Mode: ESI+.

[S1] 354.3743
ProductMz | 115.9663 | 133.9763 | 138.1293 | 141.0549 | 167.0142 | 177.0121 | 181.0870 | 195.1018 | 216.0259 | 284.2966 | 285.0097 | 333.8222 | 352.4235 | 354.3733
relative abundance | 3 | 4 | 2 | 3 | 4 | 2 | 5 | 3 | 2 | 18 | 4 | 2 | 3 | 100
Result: Composition C23H48NO+; not identified further. This scan alone may not settle the call. Eluted at 735 s.

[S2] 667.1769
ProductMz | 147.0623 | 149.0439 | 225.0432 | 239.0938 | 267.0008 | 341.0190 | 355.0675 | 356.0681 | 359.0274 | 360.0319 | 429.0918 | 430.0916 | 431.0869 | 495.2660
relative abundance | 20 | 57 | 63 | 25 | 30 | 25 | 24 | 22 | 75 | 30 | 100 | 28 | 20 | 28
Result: Likely siloxane background ion. This scan alone may not settle the call. Eluted at 737 s.

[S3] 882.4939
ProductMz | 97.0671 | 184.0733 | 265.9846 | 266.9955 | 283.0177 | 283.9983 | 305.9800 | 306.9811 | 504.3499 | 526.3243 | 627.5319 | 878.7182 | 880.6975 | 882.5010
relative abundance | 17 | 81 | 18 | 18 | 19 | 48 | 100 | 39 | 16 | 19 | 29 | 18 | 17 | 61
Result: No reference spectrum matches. No formula scored well. Eluted at 739 s.

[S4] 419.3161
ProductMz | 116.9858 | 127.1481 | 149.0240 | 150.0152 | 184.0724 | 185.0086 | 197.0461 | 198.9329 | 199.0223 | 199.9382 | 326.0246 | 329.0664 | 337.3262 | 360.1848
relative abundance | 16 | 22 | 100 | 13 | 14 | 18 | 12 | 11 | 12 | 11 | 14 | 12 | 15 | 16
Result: Composition C26H43O4+; not identified further. Much of the strong signal is not assigned to this ion. Eluted at 740 s.

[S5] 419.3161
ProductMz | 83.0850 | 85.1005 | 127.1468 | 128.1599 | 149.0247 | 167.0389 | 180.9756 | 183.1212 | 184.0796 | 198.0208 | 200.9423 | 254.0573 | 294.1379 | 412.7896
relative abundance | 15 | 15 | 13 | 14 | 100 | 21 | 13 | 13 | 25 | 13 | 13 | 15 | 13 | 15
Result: Best ion formula, uncertain: C26H43O4+. Much of the strong signal is not assigned to this ion. Eluted at 742 s.

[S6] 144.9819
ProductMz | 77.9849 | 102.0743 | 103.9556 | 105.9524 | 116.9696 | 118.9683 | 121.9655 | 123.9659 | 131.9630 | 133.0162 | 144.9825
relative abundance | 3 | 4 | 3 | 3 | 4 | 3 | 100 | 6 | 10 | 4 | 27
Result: Likely inorganic or metal-containing ion. Eluted at 753 s.

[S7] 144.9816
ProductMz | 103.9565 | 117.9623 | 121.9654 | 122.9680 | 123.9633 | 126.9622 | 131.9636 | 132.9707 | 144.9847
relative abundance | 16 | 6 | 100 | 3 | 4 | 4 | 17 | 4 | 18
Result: Reads as iron adduct ion (FeC3H7NO2+). Eluted at 754 s.

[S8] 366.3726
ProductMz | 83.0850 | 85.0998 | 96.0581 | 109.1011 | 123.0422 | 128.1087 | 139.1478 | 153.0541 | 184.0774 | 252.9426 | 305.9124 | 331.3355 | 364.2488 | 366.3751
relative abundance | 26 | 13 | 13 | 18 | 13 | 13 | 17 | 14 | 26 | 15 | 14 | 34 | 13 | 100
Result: Best ion formula, uncertain: C24H48NO+. Eluted at 755 s.

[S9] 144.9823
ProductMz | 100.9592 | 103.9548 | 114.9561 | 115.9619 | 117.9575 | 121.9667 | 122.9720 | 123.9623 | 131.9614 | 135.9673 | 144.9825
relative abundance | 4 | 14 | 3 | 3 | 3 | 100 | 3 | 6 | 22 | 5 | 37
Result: Likely inorganic or metal-containing ion. Eluted at 757 s.

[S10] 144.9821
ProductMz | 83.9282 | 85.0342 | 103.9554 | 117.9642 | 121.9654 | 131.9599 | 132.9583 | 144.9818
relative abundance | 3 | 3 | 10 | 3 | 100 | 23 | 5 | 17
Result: Likely inorganic or metal-containing ion. Eluted at 758 s.

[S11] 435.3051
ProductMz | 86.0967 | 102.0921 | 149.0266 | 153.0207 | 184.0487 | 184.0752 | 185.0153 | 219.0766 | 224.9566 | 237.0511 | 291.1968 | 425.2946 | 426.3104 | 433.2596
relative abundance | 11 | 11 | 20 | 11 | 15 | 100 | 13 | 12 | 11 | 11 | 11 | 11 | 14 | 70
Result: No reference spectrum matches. No formula scored well. Eluted at 759 s.

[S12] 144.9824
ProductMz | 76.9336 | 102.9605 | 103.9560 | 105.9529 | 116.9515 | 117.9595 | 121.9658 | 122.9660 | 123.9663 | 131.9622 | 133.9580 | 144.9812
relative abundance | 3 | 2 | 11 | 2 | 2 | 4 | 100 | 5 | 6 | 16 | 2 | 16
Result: Best ion formula, uncertain: C5H2N2NaS+. This scan alone may not settle the call. Much of the strong signal is not assigned to this ion. Eluted at 760 s.

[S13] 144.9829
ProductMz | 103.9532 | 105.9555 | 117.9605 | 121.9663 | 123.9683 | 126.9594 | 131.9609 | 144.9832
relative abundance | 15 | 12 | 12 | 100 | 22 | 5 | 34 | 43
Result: Likely inorganic or metal-containing ion. Eluted at 761 s.

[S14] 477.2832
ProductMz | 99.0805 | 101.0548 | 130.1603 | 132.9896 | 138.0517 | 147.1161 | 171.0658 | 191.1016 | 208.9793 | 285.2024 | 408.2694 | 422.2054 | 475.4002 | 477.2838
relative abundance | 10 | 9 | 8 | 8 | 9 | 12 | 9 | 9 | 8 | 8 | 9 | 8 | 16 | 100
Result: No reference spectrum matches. No formula scored well. Eluted at 764 s.

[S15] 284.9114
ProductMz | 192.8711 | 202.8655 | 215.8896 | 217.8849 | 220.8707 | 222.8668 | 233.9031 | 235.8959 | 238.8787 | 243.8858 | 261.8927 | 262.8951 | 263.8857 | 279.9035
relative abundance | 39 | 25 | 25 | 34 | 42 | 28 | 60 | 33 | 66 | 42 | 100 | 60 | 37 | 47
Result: Likely inorganic or metal-containing ion. Eluted at 764 s.

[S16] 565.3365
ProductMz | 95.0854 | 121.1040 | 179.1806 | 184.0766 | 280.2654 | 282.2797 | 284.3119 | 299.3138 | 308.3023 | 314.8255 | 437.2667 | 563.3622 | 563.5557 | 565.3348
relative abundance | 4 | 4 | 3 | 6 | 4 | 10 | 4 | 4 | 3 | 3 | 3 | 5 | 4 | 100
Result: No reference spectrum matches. No formula scored well. Eluted at 765 s.

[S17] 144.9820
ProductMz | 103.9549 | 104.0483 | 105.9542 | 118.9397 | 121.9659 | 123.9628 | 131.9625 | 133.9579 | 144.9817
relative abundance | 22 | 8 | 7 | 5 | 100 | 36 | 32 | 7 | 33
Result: Likely inorganic or metal-containing ion. Eluted at 766 s.

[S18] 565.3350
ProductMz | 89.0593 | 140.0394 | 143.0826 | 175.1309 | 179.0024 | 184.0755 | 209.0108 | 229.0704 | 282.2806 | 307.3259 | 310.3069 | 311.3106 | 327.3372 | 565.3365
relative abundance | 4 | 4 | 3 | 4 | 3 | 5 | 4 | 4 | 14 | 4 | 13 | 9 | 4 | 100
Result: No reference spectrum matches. No formula scored well. Eluted at 767 s.

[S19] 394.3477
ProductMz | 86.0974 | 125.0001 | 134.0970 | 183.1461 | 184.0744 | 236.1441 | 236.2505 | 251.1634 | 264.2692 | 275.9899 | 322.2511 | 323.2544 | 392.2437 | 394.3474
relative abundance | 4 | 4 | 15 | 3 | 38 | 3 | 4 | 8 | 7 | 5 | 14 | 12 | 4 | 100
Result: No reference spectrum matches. No formula scored well. Eluted at 768 s.

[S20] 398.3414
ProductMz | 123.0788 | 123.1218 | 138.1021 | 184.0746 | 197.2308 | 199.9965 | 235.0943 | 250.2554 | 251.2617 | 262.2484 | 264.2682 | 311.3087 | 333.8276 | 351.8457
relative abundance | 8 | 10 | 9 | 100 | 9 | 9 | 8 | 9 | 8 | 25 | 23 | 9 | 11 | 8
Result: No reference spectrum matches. Ranked ion formulas (unconfirmed): C27H44NO+ 0.14. Eluted at 773 s.

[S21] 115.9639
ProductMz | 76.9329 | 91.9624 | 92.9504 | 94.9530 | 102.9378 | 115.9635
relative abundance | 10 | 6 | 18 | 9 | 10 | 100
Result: Likely inorganic or metal-containing ion. Eluted at 774 s.

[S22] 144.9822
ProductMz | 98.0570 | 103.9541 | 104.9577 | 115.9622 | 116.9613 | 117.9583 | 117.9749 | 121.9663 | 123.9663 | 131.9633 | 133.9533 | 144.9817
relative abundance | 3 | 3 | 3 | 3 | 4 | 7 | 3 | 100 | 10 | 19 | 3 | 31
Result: Likely inorganic or metal-containing ion. Eluted at 774 s.

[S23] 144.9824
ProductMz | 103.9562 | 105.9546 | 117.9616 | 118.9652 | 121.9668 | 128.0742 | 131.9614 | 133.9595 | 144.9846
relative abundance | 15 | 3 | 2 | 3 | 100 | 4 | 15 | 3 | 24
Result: Likely inorganic or metal-containing ion. Eluted at 775 s.

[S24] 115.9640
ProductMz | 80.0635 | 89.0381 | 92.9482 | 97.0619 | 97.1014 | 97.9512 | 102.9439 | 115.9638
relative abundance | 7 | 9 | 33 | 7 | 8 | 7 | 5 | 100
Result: Likely inorganic or metal-containing ion. This scan alone may not settle the call. Eluted at 777 s.

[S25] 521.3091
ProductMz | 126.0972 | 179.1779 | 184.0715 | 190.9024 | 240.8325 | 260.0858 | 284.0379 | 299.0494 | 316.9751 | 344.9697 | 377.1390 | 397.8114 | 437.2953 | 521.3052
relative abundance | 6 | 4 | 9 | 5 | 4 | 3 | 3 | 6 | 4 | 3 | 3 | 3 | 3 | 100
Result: Likely siloxane background ion. This scan alone may not settle the call. Eluted at 777 s.

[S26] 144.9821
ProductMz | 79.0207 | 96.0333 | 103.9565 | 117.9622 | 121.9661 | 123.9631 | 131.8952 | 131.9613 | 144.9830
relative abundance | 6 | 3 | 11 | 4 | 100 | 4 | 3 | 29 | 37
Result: Likely inorganic or metal-containing ion. Eluted at 780 s.

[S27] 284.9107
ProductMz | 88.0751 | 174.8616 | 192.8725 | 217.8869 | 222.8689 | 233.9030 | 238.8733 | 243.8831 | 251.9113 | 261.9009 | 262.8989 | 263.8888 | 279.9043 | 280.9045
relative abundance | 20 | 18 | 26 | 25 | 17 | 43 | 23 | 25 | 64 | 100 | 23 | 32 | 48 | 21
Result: Likely inorganic or metal-containing ion. Eluted at 784 s.

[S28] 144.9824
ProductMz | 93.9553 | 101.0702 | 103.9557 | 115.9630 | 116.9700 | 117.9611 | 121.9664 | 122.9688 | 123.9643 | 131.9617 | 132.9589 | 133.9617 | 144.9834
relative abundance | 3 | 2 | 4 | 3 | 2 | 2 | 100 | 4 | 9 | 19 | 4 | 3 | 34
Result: Likely inorganic or metal-containing ion. Eluted at 786 s.

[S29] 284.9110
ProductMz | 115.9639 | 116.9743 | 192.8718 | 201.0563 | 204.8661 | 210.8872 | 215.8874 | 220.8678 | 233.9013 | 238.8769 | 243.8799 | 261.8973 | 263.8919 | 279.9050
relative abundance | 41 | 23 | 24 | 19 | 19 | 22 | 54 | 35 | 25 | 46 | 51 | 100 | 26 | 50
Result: Likely inorganic or metal-containing ion. Eluted at 788 s.

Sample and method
Mass spectrometer: maXis 4G
Run type: blank
Data set: Nobel twin study blood plasma
